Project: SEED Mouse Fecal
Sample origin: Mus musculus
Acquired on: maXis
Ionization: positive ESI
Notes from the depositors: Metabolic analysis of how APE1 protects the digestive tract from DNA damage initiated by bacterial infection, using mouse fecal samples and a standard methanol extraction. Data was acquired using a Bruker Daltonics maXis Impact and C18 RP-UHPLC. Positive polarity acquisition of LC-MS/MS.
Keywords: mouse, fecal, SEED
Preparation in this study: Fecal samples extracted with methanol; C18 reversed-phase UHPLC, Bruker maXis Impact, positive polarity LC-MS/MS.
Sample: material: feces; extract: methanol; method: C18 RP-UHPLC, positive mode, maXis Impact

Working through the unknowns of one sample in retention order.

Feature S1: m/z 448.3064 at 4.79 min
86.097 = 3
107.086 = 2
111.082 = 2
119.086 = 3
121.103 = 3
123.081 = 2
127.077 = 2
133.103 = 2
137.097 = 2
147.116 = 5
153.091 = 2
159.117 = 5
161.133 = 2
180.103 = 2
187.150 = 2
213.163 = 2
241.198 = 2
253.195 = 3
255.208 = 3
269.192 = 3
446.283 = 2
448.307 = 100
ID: Ion formula probably C26H42NO5+.

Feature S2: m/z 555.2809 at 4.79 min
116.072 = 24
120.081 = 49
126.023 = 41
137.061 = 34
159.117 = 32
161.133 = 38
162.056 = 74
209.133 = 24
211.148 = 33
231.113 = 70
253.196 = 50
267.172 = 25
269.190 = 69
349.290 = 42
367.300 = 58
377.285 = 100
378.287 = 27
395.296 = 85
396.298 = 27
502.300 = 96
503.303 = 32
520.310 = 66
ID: Likely formula C29H38N4O7 ([M+H]+, ion C29H39N4O7+). A better scan would help confirm this.
Fragment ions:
- 116.072 = C5H10NO2+
- 120.081 = C8H10N+
- 137.061 = C8H9O2+
- 159.117 = C12H15+
- 161.133 = C12H17+
- 162.056 = C9H8NO2+
- 209.133 = C16H17+
- 231.113 = C13H15N2O2+
- 253.196 = C19H25+
- 267.172 = C14H23N2O3+
- 349.290 = C26H37+
- 377.285 = C27H37O+ (loss of C2H2N4O6)
- 395.296 = C27H39O2+ (loss of C2N4O5)
Candidates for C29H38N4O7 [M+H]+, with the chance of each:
- CC(C)CC(N)C(=O)NC(C(=O)NC(Cc1ccccc1)C(=O)N1CCCC1C(=O)O)C(O)c1ccc(O)cc1 (in silico): 0.10
- other: 0.90

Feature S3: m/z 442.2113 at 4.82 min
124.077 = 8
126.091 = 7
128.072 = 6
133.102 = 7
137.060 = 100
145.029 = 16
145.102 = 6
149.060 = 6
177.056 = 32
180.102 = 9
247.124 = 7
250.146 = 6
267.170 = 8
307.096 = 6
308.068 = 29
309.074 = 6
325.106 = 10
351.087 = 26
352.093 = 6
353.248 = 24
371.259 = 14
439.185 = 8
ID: Small ions: 145.102 C11H13+, 133.102 C10H13+, 128.072 C6H10NO2+, 124.077 C7H10NO+. Formula: undetermined. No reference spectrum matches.

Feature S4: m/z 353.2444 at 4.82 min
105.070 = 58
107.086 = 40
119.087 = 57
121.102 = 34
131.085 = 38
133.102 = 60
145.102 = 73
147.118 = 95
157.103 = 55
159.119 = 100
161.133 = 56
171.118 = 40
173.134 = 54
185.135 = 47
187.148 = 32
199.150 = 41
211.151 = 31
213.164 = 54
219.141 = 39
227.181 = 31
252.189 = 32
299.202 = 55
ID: Small ions: 173.134 C13H17+, 171.118 C13H15+, 161.133 C12H17+, 147.118 C11H15+, 145.102 C11H13+, 133.102 C10H13+, 121.102 C9H13+, 119.087 C9H11+, 107.086 C8H11+, 105.070 C8H9+. Formula: undetermined. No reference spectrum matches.

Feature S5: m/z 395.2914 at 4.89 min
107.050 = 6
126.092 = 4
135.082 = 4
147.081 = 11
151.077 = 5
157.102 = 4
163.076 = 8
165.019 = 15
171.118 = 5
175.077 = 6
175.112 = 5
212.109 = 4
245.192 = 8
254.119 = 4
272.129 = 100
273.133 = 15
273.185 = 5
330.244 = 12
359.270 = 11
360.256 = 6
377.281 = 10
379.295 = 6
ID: Ion formula probably C22H39N2O4+. A better scan would help confirm this. Some main peaks are unassigned, so the spectrum may be mixed.

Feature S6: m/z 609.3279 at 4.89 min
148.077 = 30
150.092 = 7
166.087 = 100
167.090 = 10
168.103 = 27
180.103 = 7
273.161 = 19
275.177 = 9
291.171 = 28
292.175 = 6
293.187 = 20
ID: Likely formula C33H44N4O7 ([M+H]+, ion C33H45N4O7+). Class: Tetrapyrroles and derivatives.
Fragment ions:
- 148.077 = C9H10NO+
- 150.092 = C9H12NO+
- 166.087 = C9H12NO2+
- 168.103 = C9H14NO2+
- 180.103 = C10H14NO2+
- 273.161 = C16H21N2O2+
- 275.177 = C16H23N2O2+
- 291.171 = C16H23N2O3+
- 293.187 = C16H25N2O3+
Candidates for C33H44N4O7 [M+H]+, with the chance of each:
- CCC1=C(C)C(Cc2[nH]c(Cc3[nH]c(CC4NC(=O)C(C)=C4CCO)c(C)c3CCC(=O)O)c(CCC(=O)O)c2C)NC1=O: 0.10
- other: 0.90

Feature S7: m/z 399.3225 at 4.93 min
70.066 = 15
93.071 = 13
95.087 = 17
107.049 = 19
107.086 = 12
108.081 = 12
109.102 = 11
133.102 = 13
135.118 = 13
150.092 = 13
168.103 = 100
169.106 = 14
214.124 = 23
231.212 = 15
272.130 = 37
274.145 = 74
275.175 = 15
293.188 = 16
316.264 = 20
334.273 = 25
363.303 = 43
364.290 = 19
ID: Likely formula C22H42N2O4 ([M+H]+, ion C22H43N2O4+).
Fragment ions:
- 70.066 = C4H8N+
- 93.071 = C7H9+
- 95.087 = C7H11+
- 107.049 = C7H7O+
- 107.086 = C8H11+
- 108.081 = C7H10N+
- 109.102 = C8H13+
- 133.102 = C10H13+
- 135.118 = C10H15+
- 150.092 = C9H12NO+
- 168.103 = C9H14NO2+
- 214.124 = C14H16NO+ (loss of C8H27NO3)
- 316.264 = C21H34NO+ (loss of CH9NO3)
- 363.303 = C22H39N2O2+ (loss of 2 H2O)

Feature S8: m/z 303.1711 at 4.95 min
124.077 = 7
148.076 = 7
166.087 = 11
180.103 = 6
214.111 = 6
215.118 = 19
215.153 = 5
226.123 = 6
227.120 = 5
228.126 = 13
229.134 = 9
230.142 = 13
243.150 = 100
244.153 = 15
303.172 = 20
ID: Tentatively CCC1=C(C)C(=O)NC1=Cc1[nH]c(C)c(CCC(=O)O)c1C or a related isomer (C17H22N2O3, [M+H]+). Class: Tetrapyrroles and derivatives.
Fragment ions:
- 124.077 = C7H10NO+ (loss of C10H13NO2)
- 148.076 = C9H10NO+ (loss of C8H13NO2)
- 166.087 = C9H12NO2+ (loss of C8H11NO)
- 180.103 = C10H14NO2+ (loss of C7H9NO)
- 215.118 = C13H15N2O+ (loss of C4H8O2)
- 226.123 = C15H16NO+ (loss of C2H7NO2)
- 227.120 = C14H15N2O+ (loss of C3H8O2)
- 228.126 = C14H16N2O+•
- 229.134 = C14H17N2O+ (loss of C3H6O2)
- 230.142 = C14H18N2O+•
- 243.150 = C15H19N2O+ (loss of C2H4O2)
- 303.172 = precursor
Candidates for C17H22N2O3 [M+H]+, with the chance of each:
- CCC1=C(C)C(=O)NC1=Cc1[nH]c(C)c(CCC(=O)O)c1C: 0.20
- CCC1=C(CC)C(=Cc2[nH]cc(CCC(=O)O)c2C)NC1=O: 0.04
- CCC1=C(C)C(=O)NC1=Cc1cc(C)c(CCCC(=O)O)[nH]1: 0.03
- other: 0.73

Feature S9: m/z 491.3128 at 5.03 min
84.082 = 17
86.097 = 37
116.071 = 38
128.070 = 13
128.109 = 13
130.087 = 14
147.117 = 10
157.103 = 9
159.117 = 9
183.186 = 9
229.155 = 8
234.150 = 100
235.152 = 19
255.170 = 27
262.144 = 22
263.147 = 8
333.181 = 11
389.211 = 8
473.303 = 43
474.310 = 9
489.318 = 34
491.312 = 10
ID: Ion formula probably C27H43N2O6+.
Fragment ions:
- 84.082 = C5H10N+
- 86.097 = C5H12N+
- 116.071 = C5H10NO2+
- 128.070 = C6H10NO2+
- 128.109 = C7H14NO+
- 130.087 = C6H12NO2+
- 147.117 = C11H15+
- 183.186 = C11H23N2+
- 229.155 = C11H21N2O3+
- 234.150 = C14H20NO2+
- 389.211 = C21H29N2O5+ (loss of C6H14O)
- 473.303 = C27H41N2O5+ (loss of H2O)
- 491.312 = precursor

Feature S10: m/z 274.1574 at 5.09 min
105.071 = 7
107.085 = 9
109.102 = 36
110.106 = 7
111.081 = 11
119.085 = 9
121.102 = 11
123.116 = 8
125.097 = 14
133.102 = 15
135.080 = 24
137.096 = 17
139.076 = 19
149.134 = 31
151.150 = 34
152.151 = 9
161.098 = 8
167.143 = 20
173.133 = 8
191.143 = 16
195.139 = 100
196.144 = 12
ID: Small ions: 173.133 C13H17+, 151.150 C11H19+, 149.134 C11H17+, 133.102 C10H13+, 121.102 C9H13+, 111.081 C7H11O+, 109.102 C8H13+, 105.071 C8H9+. Formula: undetermined. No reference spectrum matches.

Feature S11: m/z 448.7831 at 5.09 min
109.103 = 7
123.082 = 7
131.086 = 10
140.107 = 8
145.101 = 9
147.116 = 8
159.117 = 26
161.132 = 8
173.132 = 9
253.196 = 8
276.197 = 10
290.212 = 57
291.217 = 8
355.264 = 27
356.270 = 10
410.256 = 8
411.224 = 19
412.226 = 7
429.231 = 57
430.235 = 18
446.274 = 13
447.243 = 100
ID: Small ions: 159.117 C12H15+, 131.086 C10H11+, 123.082 C8H11O+. Formula: undetermined. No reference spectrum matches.

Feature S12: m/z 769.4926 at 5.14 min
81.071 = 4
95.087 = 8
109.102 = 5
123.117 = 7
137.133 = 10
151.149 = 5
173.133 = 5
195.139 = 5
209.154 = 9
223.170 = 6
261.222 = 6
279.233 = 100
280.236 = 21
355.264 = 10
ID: Small ions: 173.133 C13H17+, 151.149 C11H19+, 137.133 C10H17+, 123.117 C9H15+, 109.102 C8H13+, 95.087 C7H11+. Formula: undetermined. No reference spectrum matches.

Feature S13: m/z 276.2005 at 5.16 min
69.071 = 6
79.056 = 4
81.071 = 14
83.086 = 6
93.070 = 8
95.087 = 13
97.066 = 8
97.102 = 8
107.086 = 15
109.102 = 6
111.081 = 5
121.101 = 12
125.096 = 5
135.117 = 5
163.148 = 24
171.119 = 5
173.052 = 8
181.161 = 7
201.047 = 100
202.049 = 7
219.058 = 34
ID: Small ions: 97.102 C7H13+, 83.086 C6H11+, 69.071 C5H9+. Formula: undetermined. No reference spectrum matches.

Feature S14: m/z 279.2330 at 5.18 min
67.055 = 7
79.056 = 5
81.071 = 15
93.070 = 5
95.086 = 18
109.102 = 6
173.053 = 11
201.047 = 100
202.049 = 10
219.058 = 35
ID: Ion formula C18H31O2+; adduct and structure open. Some main peaks are unassigned, so the spectrum may be mixed.

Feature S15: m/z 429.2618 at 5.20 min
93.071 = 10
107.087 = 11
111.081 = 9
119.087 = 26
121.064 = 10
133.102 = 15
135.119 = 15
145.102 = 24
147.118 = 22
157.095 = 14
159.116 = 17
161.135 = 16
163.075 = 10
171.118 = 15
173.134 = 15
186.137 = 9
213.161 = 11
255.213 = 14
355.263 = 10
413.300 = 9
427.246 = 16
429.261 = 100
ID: Ion formula probably C24H38NaO5+. A better scan would help confirm this.

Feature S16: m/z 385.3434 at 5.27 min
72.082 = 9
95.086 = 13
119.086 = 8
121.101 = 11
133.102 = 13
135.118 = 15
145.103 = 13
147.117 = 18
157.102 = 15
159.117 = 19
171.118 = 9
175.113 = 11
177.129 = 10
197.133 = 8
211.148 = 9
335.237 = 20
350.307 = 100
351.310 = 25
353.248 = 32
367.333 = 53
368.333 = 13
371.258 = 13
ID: Ion formula probably C22H45N2O3+.
Fragment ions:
- 72.082 = C4H10N+
- 95.086 = C7H11+
- 119.086 = C9H11+
- 121.101 = C9H13+
- 133.102 = C10H13+
- 135.118 = C10H15+
- 145.103 = C11H13+
- 147.117 = C11H15+
- 157.102 = C12H13+
- 159.117 = C12H15+
- 171.118 = C13H15+
- 175.113 = C12H15O+
- 177.129 = C12H17O+
- 197.133 = C15H17+ (loss of C7H28N2O3)
- 350.307 = C22H40NO2+ (loss of H2O + NH3)
- 367.333 = C22H43N2O2+ (loss of H2O)

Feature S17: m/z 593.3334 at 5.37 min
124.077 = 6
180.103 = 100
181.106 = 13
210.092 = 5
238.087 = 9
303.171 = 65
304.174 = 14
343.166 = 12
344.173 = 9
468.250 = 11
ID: [M+H]+ of C33H44N4O6; best candidate, uncertain: Urobilinogen, CCC1=C(C)C(Cc2[nH]c(Cc3[nH]c(CC4NC(=O)C(C)=C4CC)c(C)c3CCC(=O)O)c(CCC(=O)O)c2C)NC1=O. Class: Tetrapyrroles and derivatives.
Fragment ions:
- 124.077 = C7H10NO+
- 180.103 = C10H14NO2+
- 210.092 = C14H12NO+
- 238.087 = C15H12NO2+
- 303.171 = C17H23N2O3+
- 343.166 = C19H23N2O4+
- 468.250 = C26H34N3O5+ (loss of C7H11NO)
Candidates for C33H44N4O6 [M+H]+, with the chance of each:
- Urobilinogen, CCC1=C(C)C(Cc2[nH]c(Cc3[nH]c(CC4NC(=O)C(C)=C4CC)c(C)c3CCC(=O)O)c(CCC(=O)O)c2C)NC1=O: 0.65
- CCC1=C(C)C(Cc2[nH]c(Cc3[nH]c(CC4NC(=O)C(CC)=C4C)c(C)c3CCC(=O)O)c(CCC(=O)O)c2C)NC1=O: 0.06
- other: 0.29

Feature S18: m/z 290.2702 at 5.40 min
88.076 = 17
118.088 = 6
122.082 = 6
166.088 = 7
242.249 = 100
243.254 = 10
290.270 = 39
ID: Likely formula C16H35NO3 ([M+H]+, ion C16H36NO3+).
Fragment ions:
- 88.076 = C4H10NO+
- 118.088 = C5H12NO2+ (loss of C11H24O)
- 122.082 = C4H12NO3+ (loss of C12H24)
- 242.249 = C15H32NO+ (loss of CH4O2)
- 290.270 = precursor
Candidates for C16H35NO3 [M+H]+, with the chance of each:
- N,N-bis(2-hydroxyethyl)dodecan-1-amine oxide, CCCCCCCCCCCC[N+]([O-])(CCO)CCO: 0.46
- other: 0.54

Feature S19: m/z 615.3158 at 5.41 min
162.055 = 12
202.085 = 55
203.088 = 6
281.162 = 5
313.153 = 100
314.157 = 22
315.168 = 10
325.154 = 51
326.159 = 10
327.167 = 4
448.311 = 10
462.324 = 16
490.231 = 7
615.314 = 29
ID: [M+Na]+ of C33H44N4O6; best candidate, uncertain: Urobilinogen, CCC1=C(C)C(Cc2[nH]c(Cc3[nH]c(CC4NC(=O)C(C)=C4CC)c(C)c3CCC(=O)O)c(CCC(=O)O)c2C)NC1=O.
Fragment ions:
- 162.055 = C9H8NO2+
- 202.085 = C10H13NNaO2+
- 281.162 = C13H21N4O3+
- 490.231 = C26H33N3NaO5+ (loss of C7H11NO)
- 615.314 = precursor
Candidates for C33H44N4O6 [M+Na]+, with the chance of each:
- Urobilinogen, CCC1=C(C)C(Cc2[nH]c(Cc3[nH]c(CC4NC(=O)C(C)=C4CC)c(C)c3CCC(=O)O)c(CCC(=O)O)c2C)NC1=O: 0.70
- CCC1=C(C)C(Cc2[nH]c(Cc3[nH]c(CC4NC(=O)C(CC)=C4C)c(C)c3CCC(=O)O)c(CCC(=O)O)c2C)NC1=O: 0.08
- other: 0.22

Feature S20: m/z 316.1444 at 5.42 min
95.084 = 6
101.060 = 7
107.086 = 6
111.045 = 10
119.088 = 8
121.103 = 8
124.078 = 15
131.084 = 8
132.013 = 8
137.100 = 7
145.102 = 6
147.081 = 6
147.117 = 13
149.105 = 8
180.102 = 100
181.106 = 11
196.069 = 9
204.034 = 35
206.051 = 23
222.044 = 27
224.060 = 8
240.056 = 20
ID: Small ions: 147.117 C11H15+, 145.102 C11H13+, 121.103 C9H13+, 111.045 C6H7O2+, 107.086 C8H11+, 101.060 C5H9O2+. Formula: undetermined. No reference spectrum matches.

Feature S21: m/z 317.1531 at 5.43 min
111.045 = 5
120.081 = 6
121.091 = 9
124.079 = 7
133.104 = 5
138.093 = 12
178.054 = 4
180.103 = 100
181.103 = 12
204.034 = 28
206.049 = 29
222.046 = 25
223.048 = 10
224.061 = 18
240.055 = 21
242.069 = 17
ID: Small ions: 120.081 C8H10N+, 111.045 C6H7O2+. Formula: undetermined. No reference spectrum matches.

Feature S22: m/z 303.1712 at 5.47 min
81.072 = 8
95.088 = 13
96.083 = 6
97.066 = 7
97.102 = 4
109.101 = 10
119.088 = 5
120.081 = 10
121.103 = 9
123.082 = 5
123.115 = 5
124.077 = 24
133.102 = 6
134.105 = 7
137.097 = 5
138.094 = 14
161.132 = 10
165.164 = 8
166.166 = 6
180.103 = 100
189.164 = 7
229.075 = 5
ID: Ion formula probably C17H23N2O3+. A better scan would help confirm this.
Fragment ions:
- 97.066 = C6H9O+
- 97.102 = C7H13+
- 109.101 = C8H13+ (loss of C9H10N2O3)
- 120.081 = C8H10N+ (loss of C9H13NO3)
- 123.082 = C8H11O+ (loss of C9H12N2O2)
- 124.077 = C7H10NO+ (loss of C10H13NO2)
- 133.102 = C10H13+ (loss of C7H10N2O3)
- 137.097 = C9H13O+ (loss of C8H10N2O2)
- 180.103 = C10H14NO2+ (loss of C7H9NO)
- 189.164 = C14H21+ (loss of C3H2N2O3)
